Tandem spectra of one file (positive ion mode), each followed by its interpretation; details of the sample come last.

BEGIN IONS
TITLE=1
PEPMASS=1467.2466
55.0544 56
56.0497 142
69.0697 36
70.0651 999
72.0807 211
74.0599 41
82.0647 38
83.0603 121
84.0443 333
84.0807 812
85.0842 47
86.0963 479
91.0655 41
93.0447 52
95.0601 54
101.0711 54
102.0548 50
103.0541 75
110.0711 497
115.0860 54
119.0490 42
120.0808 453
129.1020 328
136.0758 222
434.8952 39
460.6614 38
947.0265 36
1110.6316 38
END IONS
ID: Small ions: 110.0711 C5H8N3+, 84.0807 C5H10N+, 70.0651 C4H8N+. Commonly read as 110.0711 (histidine immonium), 84.0807 (lysine or pipecolate immonium), 70.0651 (proline immonium), though other structures fit. Eluted at 420 s.

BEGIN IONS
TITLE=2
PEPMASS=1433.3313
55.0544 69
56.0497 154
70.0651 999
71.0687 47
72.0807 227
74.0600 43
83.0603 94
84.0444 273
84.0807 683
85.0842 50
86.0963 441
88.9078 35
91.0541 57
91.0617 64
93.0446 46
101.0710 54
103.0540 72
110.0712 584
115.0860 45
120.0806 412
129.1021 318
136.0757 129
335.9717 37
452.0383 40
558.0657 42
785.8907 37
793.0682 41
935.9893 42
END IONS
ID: Small ions: 110.0712 C5H8N3+, 84.0807 C5H10N+, 70.0651 C4H8N+. Commonly read as 110.0712 (histidine immonium), 84.0807 (lysine or pipecolate immonium), 70.0651 (proline immonium), though other structures fit. Eluted at 420 s.

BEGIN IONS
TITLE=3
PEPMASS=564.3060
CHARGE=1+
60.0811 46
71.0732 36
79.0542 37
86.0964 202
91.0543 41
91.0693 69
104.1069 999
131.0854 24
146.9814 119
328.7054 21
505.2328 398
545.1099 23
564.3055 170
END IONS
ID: A weak lead: LPC 20:5, C28H48NO7P, [M+Na]+. Eluted at 420 s.

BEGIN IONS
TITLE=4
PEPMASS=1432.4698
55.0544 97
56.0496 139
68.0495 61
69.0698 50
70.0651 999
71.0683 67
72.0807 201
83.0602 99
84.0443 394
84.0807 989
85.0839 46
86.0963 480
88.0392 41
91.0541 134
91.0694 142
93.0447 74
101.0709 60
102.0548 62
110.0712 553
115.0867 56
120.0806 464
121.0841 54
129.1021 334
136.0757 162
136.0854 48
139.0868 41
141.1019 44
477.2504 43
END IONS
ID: Small ions: 110.0712 C5H8N3+, 84.0807 C5H10N+, 70.0651 C4H8N+. Commonly read as 110.0712 (histidine immonium), 84.0807 (lysine or pipecolate immonium), 70.0651 (proline immonium), though other structures fit. Eluted at 421 s.

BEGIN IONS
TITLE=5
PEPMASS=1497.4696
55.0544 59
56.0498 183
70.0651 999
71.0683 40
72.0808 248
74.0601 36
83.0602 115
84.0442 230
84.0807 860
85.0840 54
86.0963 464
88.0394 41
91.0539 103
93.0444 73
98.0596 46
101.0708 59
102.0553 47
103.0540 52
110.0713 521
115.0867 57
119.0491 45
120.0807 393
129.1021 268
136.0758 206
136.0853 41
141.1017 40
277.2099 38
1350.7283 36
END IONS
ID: Small ions: 110.0713 C5H8N3+, 84.0807 C5H10N+, 70.0651 C4H8N+. Commonly read as 110.0713 (histidine immonium), 84.0807 (lysine or pipecolate immonium), 70.0651 (proline immonium), though other structures fit. Eluted at 422 s.

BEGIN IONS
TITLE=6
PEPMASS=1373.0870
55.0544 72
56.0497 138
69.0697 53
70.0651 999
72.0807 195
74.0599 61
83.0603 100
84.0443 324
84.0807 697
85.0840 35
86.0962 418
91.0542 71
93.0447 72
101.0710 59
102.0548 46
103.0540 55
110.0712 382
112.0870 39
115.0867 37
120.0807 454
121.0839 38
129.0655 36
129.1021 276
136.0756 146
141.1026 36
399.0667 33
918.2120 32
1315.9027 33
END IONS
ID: Small ions: 86.0962 C5H12N+, 84.0807 C5H10N+, 70.0651 C4H8N+. Commonly read as 86.0962 (leucine or isoleucine immonium), 84.0807 (lysine or pipecolate immonium), 70.0651 (proline immonium), though other structures fit. Eluted at 423 s.

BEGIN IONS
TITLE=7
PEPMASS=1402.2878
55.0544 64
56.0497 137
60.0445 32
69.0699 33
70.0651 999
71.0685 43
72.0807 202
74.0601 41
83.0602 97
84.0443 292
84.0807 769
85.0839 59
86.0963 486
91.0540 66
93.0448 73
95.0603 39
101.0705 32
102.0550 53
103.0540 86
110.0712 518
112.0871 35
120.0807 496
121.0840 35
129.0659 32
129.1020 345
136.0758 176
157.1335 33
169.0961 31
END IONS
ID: Small ions: 110.0712 C5H8N3+, 84.0807 C5H10N+, 70.0651 C4H8N+. Commonly read as 110.0712 (histidine immonium), 84.0807 (lysine or pipecolate immonium), 70.0651 (proline immonium), though other structures fit. Eluted at 423 s.

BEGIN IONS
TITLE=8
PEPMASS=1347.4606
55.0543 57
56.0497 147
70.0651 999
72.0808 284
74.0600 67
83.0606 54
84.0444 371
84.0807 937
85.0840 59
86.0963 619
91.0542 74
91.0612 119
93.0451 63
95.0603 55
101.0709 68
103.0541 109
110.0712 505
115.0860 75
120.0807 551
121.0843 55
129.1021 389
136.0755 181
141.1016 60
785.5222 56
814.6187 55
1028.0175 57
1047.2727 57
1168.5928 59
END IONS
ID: Small ions: 86.0963 C5H12N+, 84.0807 C5H10N+, 70.0651 C4H8N+. Commonly read as 86.0963 (leucine or isoleucine immonium), 84.0807 (lysine or pipecolate immonium), 70.0651 (proline immonium), though other structures fit. Eluted at 424 s.

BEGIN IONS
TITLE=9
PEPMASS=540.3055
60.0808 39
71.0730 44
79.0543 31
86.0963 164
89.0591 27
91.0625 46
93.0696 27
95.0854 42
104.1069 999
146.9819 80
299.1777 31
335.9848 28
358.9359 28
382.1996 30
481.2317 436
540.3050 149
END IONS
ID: C26H48NNaO7P+; most likely C26H48NO7P as [M+Na]+. No structure assigned. Class: Glycerophospholipids. Eluted at 425 s.

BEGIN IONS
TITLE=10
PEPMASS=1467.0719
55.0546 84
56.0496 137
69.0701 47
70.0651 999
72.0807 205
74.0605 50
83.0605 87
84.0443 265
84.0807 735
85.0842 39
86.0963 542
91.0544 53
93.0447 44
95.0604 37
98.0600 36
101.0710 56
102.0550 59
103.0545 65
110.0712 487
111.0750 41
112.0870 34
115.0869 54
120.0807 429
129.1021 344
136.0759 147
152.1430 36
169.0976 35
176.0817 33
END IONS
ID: Small ions: 86.0963 C5H12N+, 84.0807 C5H10N+, 70.0651 C4H8N+. Commonly read as 86.0963 (leucine or isoleucine immonium), 84.0807 (lysine or pipecolate immonium), 70.0651 (proline immonium), though other structures fit. Eluted at 425 s.

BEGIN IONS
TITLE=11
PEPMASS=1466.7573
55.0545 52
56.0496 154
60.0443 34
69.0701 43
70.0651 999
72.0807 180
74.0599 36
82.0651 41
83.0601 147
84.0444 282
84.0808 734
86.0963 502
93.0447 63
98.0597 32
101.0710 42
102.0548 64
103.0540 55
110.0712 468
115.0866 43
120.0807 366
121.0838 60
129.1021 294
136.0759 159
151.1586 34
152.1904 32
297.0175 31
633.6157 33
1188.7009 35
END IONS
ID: Small ions: 86.0963 C5H12N+, 84.0808 C5H10N+, 70.0651 C4H8N+. Commonly read as 86.0963 (leucine or isoleucine immonium), 84.0808 (lysine or pipecolate immonium), 70.0651 (proline immonium), though other structures fit. Eluted at 425 s.

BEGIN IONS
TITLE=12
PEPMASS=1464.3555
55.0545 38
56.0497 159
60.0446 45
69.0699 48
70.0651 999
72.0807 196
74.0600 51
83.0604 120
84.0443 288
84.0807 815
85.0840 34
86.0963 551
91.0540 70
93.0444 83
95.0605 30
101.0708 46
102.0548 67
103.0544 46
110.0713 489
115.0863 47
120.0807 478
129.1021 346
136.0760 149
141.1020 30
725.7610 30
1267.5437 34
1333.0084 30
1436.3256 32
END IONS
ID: Small ions: 86.0963 C5H12N+, 84.0807 C5H10N+, 70.0651 C4H8N+. Commonly read as 86.0963 (leucine or isoleucine immonium), 84.0807 (lysine or pipecolate immonium), 70.0651 (proline immonium), though other structures fit. Eluted at 426 s.

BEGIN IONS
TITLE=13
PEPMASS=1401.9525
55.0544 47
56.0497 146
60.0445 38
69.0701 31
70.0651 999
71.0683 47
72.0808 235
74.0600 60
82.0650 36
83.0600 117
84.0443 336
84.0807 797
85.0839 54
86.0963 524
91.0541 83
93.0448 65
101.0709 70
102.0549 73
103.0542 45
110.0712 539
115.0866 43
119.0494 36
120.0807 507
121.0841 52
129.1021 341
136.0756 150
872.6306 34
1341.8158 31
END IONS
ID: Small ions: 110.0712 C5H8N3+, 84.0807 C5H10N+, 70.0651 C4H8N+. Commonly read as 110.0712 (histidine immonium), 84.0807 (lysine or pipecolate immonium), 70.0651 (proline immonium), though other structures fit. Eluted at 426 s.

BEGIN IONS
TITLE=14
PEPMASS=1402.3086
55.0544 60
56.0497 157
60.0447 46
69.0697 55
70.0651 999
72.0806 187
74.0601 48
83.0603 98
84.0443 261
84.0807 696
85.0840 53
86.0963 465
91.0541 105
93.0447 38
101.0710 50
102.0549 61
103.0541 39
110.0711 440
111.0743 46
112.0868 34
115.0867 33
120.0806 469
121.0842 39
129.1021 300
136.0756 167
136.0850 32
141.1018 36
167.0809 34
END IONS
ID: Small ions: 86.0963 C5H12N+, 84.0807 C5H10N+, 70.0651 C4H8N+. Commonly read as 86.0963 (leucine or isoleucine immonium), 84.0807 (lysine or pipecolate immonium), 70.0651 (proline immonium), though other structures fit. Eluted at 428 s.

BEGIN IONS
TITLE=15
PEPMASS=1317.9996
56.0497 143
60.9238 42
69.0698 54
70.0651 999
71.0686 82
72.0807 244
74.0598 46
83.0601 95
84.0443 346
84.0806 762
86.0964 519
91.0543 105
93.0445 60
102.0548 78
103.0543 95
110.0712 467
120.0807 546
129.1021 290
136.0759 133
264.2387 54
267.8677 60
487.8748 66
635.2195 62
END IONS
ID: Small ions: 86.0964 C5H12N+, 84.0806 C5H10N+, 70.0651 C4H8N+. Commonly read as 86.0964 (leucine or isoleucine immonium), 84.0806 (lysine or pipecolate immonium), 70.0651 (proline immonium), though other structures fit. Eluted at 429 s.

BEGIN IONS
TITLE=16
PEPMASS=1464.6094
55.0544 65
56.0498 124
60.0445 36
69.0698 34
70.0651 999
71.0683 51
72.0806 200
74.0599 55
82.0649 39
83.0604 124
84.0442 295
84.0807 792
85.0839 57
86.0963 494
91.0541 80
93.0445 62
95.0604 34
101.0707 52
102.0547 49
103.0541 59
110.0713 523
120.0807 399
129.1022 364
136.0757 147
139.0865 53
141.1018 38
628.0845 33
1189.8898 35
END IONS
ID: Small ions: 110.0713 C5H8N3+, 84.0807 C5H10N+, 70.0651 C4H8N+. Commonly read as 110.0713 (histidine immonium), 84.0807 (lysine or pipecolate immonium), 70.0651 (proline immonium), though other structures fit. Eluted at 429 s.

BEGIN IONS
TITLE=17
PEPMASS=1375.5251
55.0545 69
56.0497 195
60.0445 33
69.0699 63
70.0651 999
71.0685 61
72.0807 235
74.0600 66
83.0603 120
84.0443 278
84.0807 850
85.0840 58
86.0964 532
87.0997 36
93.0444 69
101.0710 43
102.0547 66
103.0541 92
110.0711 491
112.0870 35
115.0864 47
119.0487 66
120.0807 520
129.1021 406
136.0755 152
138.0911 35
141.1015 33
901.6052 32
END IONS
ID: Small ions: 86.0964 C5H12N+, 84.0807 C5H10N+, 70.0651 C4H8N+. Commonly read as 86.0964 (leucine or isoleucine immonium), 84.0807 (lysine or pipecolate immonium), 70.0651 (proline immonium), though other structures fit. Eluted at 429 s.

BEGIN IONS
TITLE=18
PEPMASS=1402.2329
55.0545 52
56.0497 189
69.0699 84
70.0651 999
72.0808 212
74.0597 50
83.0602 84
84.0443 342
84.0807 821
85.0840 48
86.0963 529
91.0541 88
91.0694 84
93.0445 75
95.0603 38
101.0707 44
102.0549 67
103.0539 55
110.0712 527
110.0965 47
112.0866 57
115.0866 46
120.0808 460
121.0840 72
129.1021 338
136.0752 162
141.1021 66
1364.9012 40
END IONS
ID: Small ions: 86.0963 C5H12N+, 84.0807 C5H10N+, 70.0651 C4H8N+. Commonly read as 86.0963 (leucine or isoleucine immonium), 84.0807 (lysine or pipecolate immonium), 70.0651 (proline immonium), though other structures fit. Eluted at 430 s.

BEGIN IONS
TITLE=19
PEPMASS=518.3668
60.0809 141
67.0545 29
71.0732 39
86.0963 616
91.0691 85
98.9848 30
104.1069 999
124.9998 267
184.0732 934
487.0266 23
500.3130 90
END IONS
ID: Small ions: 104.1069 C5H14NO+, 86.0963 C5H12N+, 60.0809 C3H10N+. Commonly read as 104.1069 (choline), though other structures fit. Eluted at 431 s.

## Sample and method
Organism or sample type: Mus musculus
MS platform: Q Exactive
Genotype: wild type
Extract: 70% methanol
Material: blood serum
Study: BAAT knockout mouse metabolome
Tags: Mouse, bile acid, BAAT
